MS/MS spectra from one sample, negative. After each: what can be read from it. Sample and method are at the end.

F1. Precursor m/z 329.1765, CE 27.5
59.013:8 147.045:27[C9H7O2-] 148.052:100[C9H8O2-•] 149.056:4 153.128:19[C10H17O-] 181.123:59[C11H17O2-] 182.126:2 329.176:28[C20H25O4- (precursor)]
What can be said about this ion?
Tentative composition C20H25O4-.

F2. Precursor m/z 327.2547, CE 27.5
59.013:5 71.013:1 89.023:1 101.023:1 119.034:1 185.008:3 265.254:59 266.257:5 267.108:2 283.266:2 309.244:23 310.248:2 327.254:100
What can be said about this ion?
Candidate ion formulas, none certain: C19H35O4- (score 0.92, explains 39%). Top candidate: [M-H]- of C19H36O4. Assuming C19H35O4-: fragment formulas: 309.244 C19H33O3-, 265.254 C18H33O-. Precursor loses H2O to 309.244.

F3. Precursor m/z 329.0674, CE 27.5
190.063:16[C11H10O3-•] 197.061:9[C13H9O2-] 203.035:8[C11H7O4-] 213.056:9[C13H9O3-] 217.051:18[C12H9O4-] 225.055:10[C14H9O3-] 253.050:6[C15H9O4-] 273.077:64[C15H13O5-] 285.077:29[C16H13O5-] 297.041:15[C16H9O6-] 299.020:6 301.072:49[C16H13O6-] 314.045:6 329.067:100[C17H13O7- (precursor)]
What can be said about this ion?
Tentative composition C17H13O7-.
Ranked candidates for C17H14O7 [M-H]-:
  0.20 aflatoxin G2, COc1cc2c(c3oc(=O)c4c(c13)CCOC4=O)C1CCOC1O2
  0.07 Curdepsidone A, COc1c(C)c2c(c(O)c1C=O)C(=O)Oc1c(C)cc(O)cc1O2
  0.05 COc1cc2c(c(O)c1C)Oc1c(C=O)c(O)cc(C)c1C(=O)O2
  0.03 COc1cc2c(c3oc(=O)c4c(c13)CC(O)C4=O)C1CCOC1O2
  0.65 none of these

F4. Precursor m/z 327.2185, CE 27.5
59.013:6 71.013:2 155.143:4[C10H19O-] 183.139:6[C11H19O2-] 199.134:5[C11H19O3-] 211.134:5[C12H19O3-] 227.129:3 229.145:100[C12H21O4-] 230.149:7 267.109:2 309.208:9[C18H29O4-] 327.218:9[C18H31O5- (precursor)]
Annotation?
Ion C18H31O5-, likely [M-H]- of C18H32O5; structure open. Likely class: Fatty Acyls.

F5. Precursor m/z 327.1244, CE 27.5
199.076:8[C13H11O2-] 225.056:6[C14H9O3-] 239.035:11 242.022:18 243.066:6[C14H11O4-] 253.051:5[C15H9O4-] 255.030:10 256.038:41[C14H8O5-•] 271.062:59[C15H11O5-] 283.063:5[C16H11O5-] 286.085:7[C16H14O5-•] 297.077:7[C17H13O5-] 312.101:22[C18H16O5-•] 327.124:100[C19H19O5- (precursor)]
What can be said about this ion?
Tentative composition C19H19O5-.
Ranked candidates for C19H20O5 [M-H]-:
  0.20 Clausenidin, C=CC(C)(C)c1c2c(c(O)c3ccc(=O)oc13)C(=O)CC(C)(C)O2
  0.80 none of these

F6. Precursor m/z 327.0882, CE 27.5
93.034:29 96.992:6 119.049:24[C8H7O-] 123.045:5[C7H7O2-] 131.050:7[C9H7O-] 133.029:6[C8H5O2-] 143.050:22[C10H7O-] 163.040:10[C9H7O3-] 211.076:6[C14H11O2-] 235.077:4[C16H11O2-] 237.092:8[C16H13O2-] 265.087:22[C17H13O3-] 309.078:6[C18H13O5-] 327.088:100[C18H15O6- (precursor)]
Best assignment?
The ion is C18H15O6-.

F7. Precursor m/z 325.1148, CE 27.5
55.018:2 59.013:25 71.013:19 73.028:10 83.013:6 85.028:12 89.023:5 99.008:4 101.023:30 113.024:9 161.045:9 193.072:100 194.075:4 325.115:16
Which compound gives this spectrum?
Candidate ion formulas, none certain: C13H17N4O6- (score 0.33, explains 89%).

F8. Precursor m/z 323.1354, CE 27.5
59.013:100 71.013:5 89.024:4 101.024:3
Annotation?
Candidate ion formulas, none certain: C14H19N4O5- (score 0.48, explains 95%).

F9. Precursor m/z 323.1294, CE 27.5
59.013:2 223.077:2[C15H11O2-] 225.092:2[C15H13O2-] 249.091:1 265.086:2 267.067:44[C16H11O4-] 268.070:3 278.058:1 279.067:4[C17H11O4-] 293.083:15[C18H13O4-] 294.085:1 307.099:2 308.106:10[C19H16O4-•] 323.129:100[C20H19O4- (precursor)]
What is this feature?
Ion C20H19O4-, likely [M-H]- of C20H20O4; structure open.
Ranked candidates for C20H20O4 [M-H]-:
  0.08 C=CCOc1ccc(C=CC(=O)c2cc(C)ccc2O)cc1OC
  0.04 C=CCc1c(OC)cc(C=CC(=O)c2ccc(O)cc2)cc1OC
  0.88 none of these

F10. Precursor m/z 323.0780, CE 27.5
59.013:29 75.008:31 105.070:13[C8H9-] 129.019:11 133.065:22[C9H9O-] 135.029:76[C4H7O5-] 147.029:10[C5H7O5-] 149.060:45[C9H9O2-] 161.060:65[C10H9O2-] 177.055:80[C10H9O3-] 179.071:17[C10H11O3-] 189.056:15[C11H9O3-] 205.051:100[C11H9O4-] 233.046:11[C12H9O5-]
What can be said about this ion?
Tentative composition C15H15O8-.

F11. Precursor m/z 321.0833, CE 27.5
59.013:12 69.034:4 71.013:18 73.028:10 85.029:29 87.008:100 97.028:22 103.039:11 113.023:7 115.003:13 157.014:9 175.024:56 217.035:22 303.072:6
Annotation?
Candidate ion formulas, none certain: C13H13N4O6- (score 0.09, explains 83%).

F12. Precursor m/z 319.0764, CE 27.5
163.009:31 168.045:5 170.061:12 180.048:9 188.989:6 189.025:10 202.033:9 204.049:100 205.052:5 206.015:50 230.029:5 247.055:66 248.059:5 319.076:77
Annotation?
Candidate ion formulas, none certain: C15H15N2O4S- (score 0.20, explains 79%).

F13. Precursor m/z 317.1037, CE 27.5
59.013:2 69.033:2 97.029:6 123.044:9[C7H7O2-] 125.024:100[C6H5O3-] 126.027:3 139.040:4[C7H7O3-] 213.055:4 269.046:13[C15H9O5-] 284.070:2 287.057:13[C15H11O6-] 299.093:3 302.080:14[C16H14O6-•] 317.104:31[C17H17O6- (precursor)]
What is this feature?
Tentative composition C17H17O6-.

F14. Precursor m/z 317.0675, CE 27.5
59.013:42 109.029:29[C6H5O2-] 123.008:26 137.024:100[C7H5O3-] 138.032:18[C7H6O3-•] 139.003:30 148.016:18 154.027:42[C7H6O4-•] 163.003:26 169.050:32[C8H9O4-] 242.021:17 243.030:17[C13H7O5-] 287.020:17 317.067:35[C16H13O7- (precursor)]
What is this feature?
Tentative composition C16H13O7-.

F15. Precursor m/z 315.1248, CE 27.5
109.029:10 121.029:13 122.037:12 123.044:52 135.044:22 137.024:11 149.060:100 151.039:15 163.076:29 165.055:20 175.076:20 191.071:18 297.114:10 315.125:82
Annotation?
Candidate ion formulas, none certain: C19H15N4O- (score 0.54, explains 64%). Top candidate: [M-H]- of C19H16N4O. Assuming C19H15N4O-: peaks explained: 297.114 C19H13N4-, 122.037 C5H4N3O-.

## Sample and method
Species named by the depositors: Lespedeza thunbergii subsp. Formosa
Mass spectrometer: Q Exactive
Project: Reference metabolome of Lespedeza thunbergii subsp. Formosa, several tissues, redundant spectra removed
